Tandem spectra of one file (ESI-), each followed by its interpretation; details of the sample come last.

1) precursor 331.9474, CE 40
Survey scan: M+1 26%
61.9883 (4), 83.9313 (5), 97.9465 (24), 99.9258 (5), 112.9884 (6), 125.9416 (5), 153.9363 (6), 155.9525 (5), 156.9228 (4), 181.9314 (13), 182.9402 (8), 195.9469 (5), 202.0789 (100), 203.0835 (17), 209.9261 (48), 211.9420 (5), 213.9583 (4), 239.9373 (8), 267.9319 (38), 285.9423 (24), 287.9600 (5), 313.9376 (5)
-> Reads as inorganic or metal-containing ion. Estimated probability 0.65. Observed at 1.0 min.

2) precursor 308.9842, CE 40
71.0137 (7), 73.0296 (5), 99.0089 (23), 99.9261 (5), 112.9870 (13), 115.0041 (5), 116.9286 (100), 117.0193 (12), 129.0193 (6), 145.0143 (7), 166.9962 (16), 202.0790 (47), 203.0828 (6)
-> Low-mass fragments fit 99.0089 C4H3O3-, 73.0296 C3H5O2-, 71.0137 C3H3O2-. No formula scored well. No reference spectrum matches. The spectrum may be mixed. Observed at 1.0 min.

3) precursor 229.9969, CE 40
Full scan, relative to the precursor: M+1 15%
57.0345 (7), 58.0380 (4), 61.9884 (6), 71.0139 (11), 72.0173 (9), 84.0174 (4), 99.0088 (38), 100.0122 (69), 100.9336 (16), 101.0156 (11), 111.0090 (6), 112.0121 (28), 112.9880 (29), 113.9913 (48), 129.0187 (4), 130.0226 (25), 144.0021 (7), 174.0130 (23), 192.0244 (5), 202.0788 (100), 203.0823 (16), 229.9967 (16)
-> Low-mass fragments fit 111.0090 C5H3O3-, 99.0088 C4H3O3-, 71.0139 C3H3O2-. No formula scored well. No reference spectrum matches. Observed at 1.0 min.

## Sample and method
MS platform: Thermo Orbitrap Exploris 240
Run type: pooled QC
This injection: treatment factor: No Treatment; tissue factor: Pooled Sample; material: Plant; chromatography: HILIC; Acquity BEH (50 mm length × 2.1 mm i.d. 1.7 µm particle size)
Project: Untargeted analysis of Gastrolobium bilobum
Repository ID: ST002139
